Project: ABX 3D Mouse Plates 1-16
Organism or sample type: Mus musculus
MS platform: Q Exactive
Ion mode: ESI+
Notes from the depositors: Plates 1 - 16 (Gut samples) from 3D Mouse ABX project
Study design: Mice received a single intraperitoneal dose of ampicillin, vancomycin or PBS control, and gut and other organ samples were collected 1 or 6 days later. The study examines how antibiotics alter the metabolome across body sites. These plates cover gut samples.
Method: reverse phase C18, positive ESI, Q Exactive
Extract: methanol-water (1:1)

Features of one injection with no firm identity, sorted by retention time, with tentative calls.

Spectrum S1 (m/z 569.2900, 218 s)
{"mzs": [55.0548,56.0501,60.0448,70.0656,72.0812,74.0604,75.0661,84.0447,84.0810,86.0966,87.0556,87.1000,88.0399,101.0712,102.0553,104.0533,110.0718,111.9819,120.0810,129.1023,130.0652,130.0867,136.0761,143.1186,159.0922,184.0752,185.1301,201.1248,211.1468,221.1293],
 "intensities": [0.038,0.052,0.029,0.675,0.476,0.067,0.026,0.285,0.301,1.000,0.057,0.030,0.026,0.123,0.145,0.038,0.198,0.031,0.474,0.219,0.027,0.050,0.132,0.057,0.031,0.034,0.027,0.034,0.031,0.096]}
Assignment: Tentative formulas, best first: C28H45N2O8S+, score 0.20. Fragments with one fitting formula: 143.1186 C7H15N2O+, 136.0761 C8H10NO+, 129.1023 C6H13N2O+, 120.0810 C8H10N+, 110.0718 C5H8N3+, 102.0553 C4H8NO2+, 101.0712 C4H9N2O+, 87.0556 C3H7N2O+, 86.0966 C5H12N+, 84.0810 C5H10N+, 84.0447 C4H6NO+, 74.0604 C3H8NO+, 72.0812 C4H10N+, 70.0656 C4H8N+, 56.0501 C3H6N+. Commonly read as 120.0810 (phenylalanine immonium), 110.0718 (histidine immonium), 84.0810 (lysine or pipecolate immonium), though other structures fit.

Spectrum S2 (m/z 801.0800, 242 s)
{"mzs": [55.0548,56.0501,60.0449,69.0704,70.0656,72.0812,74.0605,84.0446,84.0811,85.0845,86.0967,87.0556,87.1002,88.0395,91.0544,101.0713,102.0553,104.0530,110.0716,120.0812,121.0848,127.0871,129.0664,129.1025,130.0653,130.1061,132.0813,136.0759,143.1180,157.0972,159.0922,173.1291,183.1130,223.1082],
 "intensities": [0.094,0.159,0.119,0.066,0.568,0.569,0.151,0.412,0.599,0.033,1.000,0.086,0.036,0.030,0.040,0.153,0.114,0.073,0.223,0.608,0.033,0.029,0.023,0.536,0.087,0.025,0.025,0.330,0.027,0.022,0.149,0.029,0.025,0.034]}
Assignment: Fragments with one fitting formula: 159.0922 C10H11N2+, 136.0759 C8H10NO+, 130.0653 C9H8N+, 129.1025 C6H13N2O+, 120.0812 C8H10N+, 110.0716 C5H8N3+, 102.0553 C4H8NO2+, 101.0713 C4H9N2O+, 87.0556 C3H7N2O+, 86.0967 C5H12N+, 84.0811 C5H10N+, 84.0446 C4H6NO+, 74.0605 C3H8NO+, 72.0812 C4H10N+, 70.0656 C4H8N+, 69.0704 C5H9+, 60.0449 C2H6NO+, 56.0501 C3H6N+, 55.0548 C4H7+. Commonly read as 136.0759 (tyrosine immonium), 120.0812 (phenylalanine immonium), 110.0716 (histidine immonium), though other structures fit.

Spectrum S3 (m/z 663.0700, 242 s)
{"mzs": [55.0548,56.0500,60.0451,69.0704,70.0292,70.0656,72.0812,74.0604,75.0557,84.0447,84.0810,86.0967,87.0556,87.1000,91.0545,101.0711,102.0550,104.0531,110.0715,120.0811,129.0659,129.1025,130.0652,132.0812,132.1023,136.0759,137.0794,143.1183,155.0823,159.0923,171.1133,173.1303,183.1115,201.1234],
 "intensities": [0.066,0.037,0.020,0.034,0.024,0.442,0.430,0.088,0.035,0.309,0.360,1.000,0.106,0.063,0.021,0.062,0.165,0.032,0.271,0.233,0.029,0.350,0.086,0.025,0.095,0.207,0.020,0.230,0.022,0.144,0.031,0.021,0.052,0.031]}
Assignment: Tentative formulas, best first: C25H19N4O18+, score 0.08. Fragments with one fitting formula: 159.0923 C10H11N2+, 143.1183 C7H15N2O+, 136.0759 C8H10NO+, 132.1023 C6H14NO2+, 130.0652 C9H8N+, 129.1025 C6H13N2O+, 120.0811 C8H10N+, 110.0715 C5H8N3+, 102.0550 C4H8NO2+, 101.0711 C4H9N2O+, 87.0556 C3H7N2O+, 86.0967 C5H12N+, 84.0810 C5H10N+, 84.0447 C4H6NO+, 74.0604 C3H8NO+, 72.0812 C4H10N+, 70.0656 C4H8N+, 55.0548 C4H7+. Commonly read as 136.0759 (tyrosine immonium), 120.0811 (phenylalanine immonium), 110.0715 (histidine immonium), though other structures fit.

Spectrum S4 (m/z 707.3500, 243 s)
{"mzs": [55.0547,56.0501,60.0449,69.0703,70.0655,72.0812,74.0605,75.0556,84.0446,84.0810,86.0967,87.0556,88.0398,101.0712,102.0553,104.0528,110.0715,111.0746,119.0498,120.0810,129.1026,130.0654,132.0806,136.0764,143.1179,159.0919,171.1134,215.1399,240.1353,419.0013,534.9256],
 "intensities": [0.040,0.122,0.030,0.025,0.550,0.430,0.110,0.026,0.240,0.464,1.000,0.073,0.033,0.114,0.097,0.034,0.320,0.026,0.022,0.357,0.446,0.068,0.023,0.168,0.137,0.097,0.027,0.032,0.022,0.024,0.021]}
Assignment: Fragments with one fitting formula: 159.0919 C10H11N2+, 143.1179 C7H15N2O+, 136.0764 C8H10NO+, 130.0654 C9H8N+, 129.1026 C6H13N2O+, 120.0810 C8H10N+, 110.0715 C5H8N3+, 102.0553 C4H8NO2+, 101.0712 C4H9N2O+, 87.0556 C3H7N2O+, 86.0967 C5H12N+, 84.0810 C5H10N+, 84.0446 C4H6NO+, 74.0605 C3H8NO+, 72.0812 C4H10N+, 70.0655 C4H8N+, 56.0501 C3H6N+. Commonly read as 136.0764 (tyrosine immonium), 120.0810 (phenylalanine immonium), 110.0715 (histidine immonium), though other structures fit.

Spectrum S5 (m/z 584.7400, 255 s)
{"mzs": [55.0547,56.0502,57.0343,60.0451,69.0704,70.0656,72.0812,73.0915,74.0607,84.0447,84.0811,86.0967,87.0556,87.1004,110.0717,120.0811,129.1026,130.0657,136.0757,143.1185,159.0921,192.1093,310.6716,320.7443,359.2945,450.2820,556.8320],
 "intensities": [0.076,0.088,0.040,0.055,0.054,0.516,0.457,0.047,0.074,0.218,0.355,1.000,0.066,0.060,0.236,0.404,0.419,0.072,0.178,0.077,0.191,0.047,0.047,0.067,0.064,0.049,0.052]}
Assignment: Fragments with one fitting formula: 159.0921 C10H11N2+, 143.1185 C7H15N2O+, 136.0757 C8H10NO+, 130.0657 C9H8N+, 129.1026 C6H13N2O+, 120.0811 C8H10N+, 110.0717 C5H8N3+, 87.0556 C3H7N2O+, 86.0967 C5H12N+, 84.0811 C5H10N+, 84.0447 C4H6NO+, 74.0607 C3H8NO+, 72.0812 C4H10N+, 70.0656 C4H8N+, 69.0704 C5H9+, 60.0451 C2H6NO+, 55.0547 C4H7+. Commonly read as 159.0921 (tryptophan immonium), 136.0757 (tyrosine immonium), 120.0811 (phenylalanine immonium), though other structures fit.

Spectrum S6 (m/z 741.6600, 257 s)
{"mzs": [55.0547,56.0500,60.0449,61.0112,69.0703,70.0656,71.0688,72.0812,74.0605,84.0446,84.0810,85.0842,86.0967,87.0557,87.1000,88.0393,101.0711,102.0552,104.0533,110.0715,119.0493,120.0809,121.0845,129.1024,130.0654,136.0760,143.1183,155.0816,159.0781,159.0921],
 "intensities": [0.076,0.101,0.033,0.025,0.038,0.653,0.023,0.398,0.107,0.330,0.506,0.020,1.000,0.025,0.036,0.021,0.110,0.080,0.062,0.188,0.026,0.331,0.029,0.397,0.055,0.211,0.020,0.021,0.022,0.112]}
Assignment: Fragments with one fitting formula: 159.0921 C10H11N2+, 136.0760 C8H10NO+, 130.0654 C9H8N+, 129.1024 C6H13N2O+, 120.0809 C8H10N+, 110.0715 C5H8N3+, 102.0552 C4H8NO2+, 101.0711 C4H9N2O+, 86.0967 C5H12N+, 84.0810 C5H10N+, 84.0446 C4H6NO+, 74.0605 C3H8NO+, 72.0812 C4H10N+, 70.0656 C4H8N+, 56.0500 C3H6N+, 55.0547 C4H7+. Commonly read as 136.0760 (tyrosine immonium), 120.0809 (phenylalanine immonium), 110.0715 (histidine immonium), though other structures fit.

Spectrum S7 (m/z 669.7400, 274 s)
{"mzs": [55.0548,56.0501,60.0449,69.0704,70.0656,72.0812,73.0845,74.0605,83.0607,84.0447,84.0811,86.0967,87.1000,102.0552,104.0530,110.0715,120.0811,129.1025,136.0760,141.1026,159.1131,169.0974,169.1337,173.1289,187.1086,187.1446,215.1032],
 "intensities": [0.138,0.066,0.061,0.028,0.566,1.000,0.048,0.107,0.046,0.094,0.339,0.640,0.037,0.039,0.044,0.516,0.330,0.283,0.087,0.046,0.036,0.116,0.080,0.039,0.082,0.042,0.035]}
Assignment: Fragments with one fitting formula: 169.1337 C9H17N2O+, 169.0974 C8H13N2O2+, 136.0760 C8H10NO+, 129.1025 C6H13N2O+, 120.0811 C8H10N+, 110.0715 C5H8N3+, 86.0967 C5H12N+, 84.0811 C5H10N+, 84.0447 C4H6NO+, 74.0605 C3H8NO+, 72.0812 C4H10N+, 70.0656 C4H8N+, 60.0449 C2H6NO+, 56.0501 C3H6N+, 55.0548 C4H7+. Commonly read as 120.0811 (phenylalanine immonium), 110.0715 (histidine immonium), 86.0967 (leucine or isoleucine immonium), though other structures fit.

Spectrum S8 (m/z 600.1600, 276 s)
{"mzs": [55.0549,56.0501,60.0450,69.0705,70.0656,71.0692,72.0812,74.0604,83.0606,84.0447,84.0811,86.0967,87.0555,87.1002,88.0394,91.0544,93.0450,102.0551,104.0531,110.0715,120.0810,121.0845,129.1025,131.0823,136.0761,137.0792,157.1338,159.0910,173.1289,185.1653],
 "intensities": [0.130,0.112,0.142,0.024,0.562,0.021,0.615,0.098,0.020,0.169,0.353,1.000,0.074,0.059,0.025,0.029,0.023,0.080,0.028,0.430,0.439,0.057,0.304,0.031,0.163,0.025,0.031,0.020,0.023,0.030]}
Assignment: Fragments with one fitting formula: 136.0761 C8H10NO+, 129.1025 C6H13N2O+, 120.0810 C8H10N+, 110.0715 C5H8N3+, 102.0551 C4H8NO2+, 87.0555 C3H7N2O+, 86.0967 C5H12N+, 84.0811 C5H10N+, 84.0447 C4H6NO+, 74.0604 C3H8NO+, 72.0812 C4H10N+, 70.0656 C4H8N+, 60.0450 C2H6NO+, 56.0501 C3H6N+, 55.0549 C4H7+. Commonly read as 136.0761 (tyrosine immonium), 120.0810 (phenylalanine immonium), 110.0715 (histidine immonium), though other structures fit.

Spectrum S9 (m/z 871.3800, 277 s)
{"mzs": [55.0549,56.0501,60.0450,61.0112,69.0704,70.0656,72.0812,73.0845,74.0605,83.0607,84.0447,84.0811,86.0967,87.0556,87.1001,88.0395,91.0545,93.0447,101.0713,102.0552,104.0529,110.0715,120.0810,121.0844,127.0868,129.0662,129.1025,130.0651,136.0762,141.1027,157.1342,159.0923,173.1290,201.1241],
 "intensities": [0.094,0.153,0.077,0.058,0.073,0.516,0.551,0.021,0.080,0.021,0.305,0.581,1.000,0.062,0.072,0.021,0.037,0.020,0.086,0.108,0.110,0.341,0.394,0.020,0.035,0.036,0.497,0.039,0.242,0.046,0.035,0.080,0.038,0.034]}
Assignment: Fragments with one fitting formula: 159.0923 C10H11N2+, 136.0762 C8H10NO+, 129.1025 C6H13N2O+, 120.0810 C8H10N+, 110.0715 C5H8N3+, 102.0552 C4H8NO2+, 101.0713 C4H9N2O+, 87.0556 C3H7N2O+, 86.0967 C5H12N+, 84.0811 C5H10N+, 84.0447 C4H6NO+, 74.0605 C3H8NO+, 72.0812 C4H10N+, 70.0656 C4H8N+, 69.0704 C5H9+, 60.0450 C2H6NO+, 56.0501 C3H6N+, 55.0549 C4H7+. Commonly read as 136.0762 (tyrosine immonium), 120.0810 (phenylalanine immonium), 110.0715 (histidine immonium), though other structures fit.

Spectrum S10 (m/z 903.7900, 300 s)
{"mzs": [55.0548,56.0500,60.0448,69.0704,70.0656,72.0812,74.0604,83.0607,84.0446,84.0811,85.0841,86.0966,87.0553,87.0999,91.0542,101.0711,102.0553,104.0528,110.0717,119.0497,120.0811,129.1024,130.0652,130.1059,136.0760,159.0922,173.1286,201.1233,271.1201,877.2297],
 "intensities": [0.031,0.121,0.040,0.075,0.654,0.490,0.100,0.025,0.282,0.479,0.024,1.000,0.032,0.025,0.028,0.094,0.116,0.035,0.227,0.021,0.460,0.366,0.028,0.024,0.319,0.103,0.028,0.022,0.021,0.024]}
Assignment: Fragments with one fitting formula: 159.0922 C10H11N2+, 136.0760 C8H10NO+, 129.1024 C6H13N2O+, 120.0811 C8H10N+, 110.0717 C5H8N3+, 102.0553 C4H8NO2+, 101.0711 C4H9N2O+, 86.0966 C5H12N+, 84.0811 C5H10N+, 84.0446 C4H6NO+, 74.0604 C3H8NO+, 72.0812 C4H10N+, 70.0656 C4H8N+, 69.0704 C5H9+, 56.0500 C3H6N+. Commonly read as 136.0760 (tyrosine immonium), 120.0811 (phenylalanine immonium), 110.0717 (histidine immonium), though other structures fit.

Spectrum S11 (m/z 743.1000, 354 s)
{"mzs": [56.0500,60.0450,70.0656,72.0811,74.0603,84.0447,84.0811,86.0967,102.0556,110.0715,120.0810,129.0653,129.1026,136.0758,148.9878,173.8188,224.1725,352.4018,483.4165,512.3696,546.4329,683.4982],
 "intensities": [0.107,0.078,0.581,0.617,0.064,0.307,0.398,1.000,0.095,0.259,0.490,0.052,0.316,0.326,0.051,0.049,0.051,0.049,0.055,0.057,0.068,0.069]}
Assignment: Fragments with one fitting formula: 136.0758 C8H10NO+, 129.1026 C6H13N2O+, 120.0810 C8H10N+, 110.0715 C5H8N3+, 102.0556 C4H8NO2+, 86.0967 C5H12N+, 84.0811 C5H10N+, 84.0447 C4H6NO+, 74.0603 C3H8NO+, 72.0811 C4H10N+, 70.0656 C4H8N+, 60.0450 C2H6NO+, 56.0500 C3H6N+. Commonly read as 136.0758 (tyrosine immonium), 120.0810 (phenylalanine immonium), 110.0715 (histidine immonium), though other structures fit.

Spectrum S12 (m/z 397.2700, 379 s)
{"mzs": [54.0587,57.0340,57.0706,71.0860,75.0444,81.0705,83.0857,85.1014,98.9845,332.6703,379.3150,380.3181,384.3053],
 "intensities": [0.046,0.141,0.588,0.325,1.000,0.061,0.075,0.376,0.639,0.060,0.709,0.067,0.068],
 "assignment": ["","C3H5O+","C4H9+","C5H11+","C3H7O2+","C6H9+","C6H11+","C6H13+","H4O4P+","","","",""]}
Assignment: Likely the lipid LPA O-16:0 (C19H41O6P, [M+H]+). Confidence 0.74.

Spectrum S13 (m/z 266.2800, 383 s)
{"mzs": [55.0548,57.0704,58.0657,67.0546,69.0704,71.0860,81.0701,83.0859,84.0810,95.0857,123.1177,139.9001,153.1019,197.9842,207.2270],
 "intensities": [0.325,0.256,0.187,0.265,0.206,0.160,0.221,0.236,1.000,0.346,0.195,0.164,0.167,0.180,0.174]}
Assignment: Fragments with one fitting formula: 58.0657 C3H8N+, 57.0704 C4H9+, 55.0548 C4H7+.

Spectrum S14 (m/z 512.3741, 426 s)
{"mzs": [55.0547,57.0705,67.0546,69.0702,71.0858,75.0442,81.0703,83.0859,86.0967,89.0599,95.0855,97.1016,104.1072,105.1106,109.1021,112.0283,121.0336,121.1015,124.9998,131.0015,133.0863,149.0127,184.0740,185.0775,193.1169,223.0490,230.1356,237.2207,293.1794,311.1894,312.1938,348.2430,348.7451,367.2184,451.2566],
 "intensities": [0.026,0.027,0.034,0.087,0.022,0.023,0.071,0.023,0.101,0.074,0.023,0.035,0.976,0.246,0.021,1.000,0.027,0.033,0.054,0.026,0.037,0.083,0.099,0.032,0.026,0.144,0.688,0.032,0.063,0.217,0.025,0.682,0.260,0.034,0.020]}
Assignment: Fragments with one fitting formula: 104.1072 C5H14NO+, 89.0599 C4H9O2+, 86.0967 C5H12N+, 81.0703 C6H9+, 69.0702 C5H9+. Commonly read as 104.1072 (choline), though other structures fit.

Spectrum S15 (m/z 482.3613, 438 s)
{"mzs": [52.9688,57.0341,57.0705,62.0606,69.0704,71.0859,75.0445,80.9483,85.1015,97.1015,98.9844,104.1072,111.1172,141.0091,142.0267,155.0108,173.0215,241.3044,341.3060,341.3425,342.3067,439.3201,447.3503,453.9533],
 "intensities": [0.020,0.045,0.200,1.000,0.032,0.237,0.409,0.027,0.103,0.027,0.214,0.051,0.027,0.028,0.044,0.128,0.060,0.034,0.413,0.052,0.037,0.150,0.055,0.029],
 "assignment": ["","C3H5O+","C4H9+","C2H8NO+","","C5H11+","C3H7O2+","","C6H13+","","H4O4P+","C5H14NO+","","","C2H9NO4P+","C3H8O5P+","C3H10O6P+","","C21H41O3+ (C3H12NO3P lost)","C22H45O2+ (C2H8NO4P lost)","","C22H48O6P+ (C2H5N lost)","",""]}
Assignment: Likely the lipid LPE O-19:0 (C24H52NO6P, [M+H]+). Confidence 0.75.

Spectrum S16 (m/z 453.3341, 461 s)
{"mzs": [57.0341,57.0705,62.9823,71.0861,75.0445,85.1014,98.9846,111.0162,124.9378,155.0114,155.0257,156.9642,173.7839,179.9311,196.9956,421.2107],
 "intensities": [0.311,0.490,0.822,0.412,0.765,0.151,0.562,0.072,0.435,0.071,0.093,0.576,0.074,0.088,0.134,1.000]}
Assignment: Fragments with one fitting formula: 85.1014 C6H13+, 75.0445 C3H7O2+, 71.0861 C5H11+, 57.0705 C4H9+, 57.0341 C3H5O+.
